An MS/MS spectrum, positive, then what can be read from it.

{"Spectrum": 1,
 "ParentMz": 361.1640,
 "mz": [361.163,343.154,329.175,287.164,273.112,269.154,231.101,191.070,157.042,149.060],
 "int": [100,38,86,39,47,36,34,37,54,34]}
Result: The ion is C20H25O6+. (p = 1.00). Observed at 7.0 min.
Assigned peaks: 149.060: C9H9O2+ | 191.070: C11H11O3+ | 231.101: C14H15O3+ | 269.154: C18H21O2+ loss of C2H4O4 | 273.112: C16H17O4+ loss of C4H8O2 | 287.164: C18H23O3+ loss of C2H2O3 | 343.154: C20H23O5+ loss of H2O | 361.163: C20H25O6+ precursor

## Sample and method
Source given for the study: environmental samples
Instrument: Q Exactive
Preparation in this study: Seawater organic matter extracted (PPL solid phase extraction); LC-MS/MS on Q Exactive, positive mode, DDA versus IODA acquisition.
Material: seawater dissolved organic matter
Method: IODA acquisition, positive mode
Data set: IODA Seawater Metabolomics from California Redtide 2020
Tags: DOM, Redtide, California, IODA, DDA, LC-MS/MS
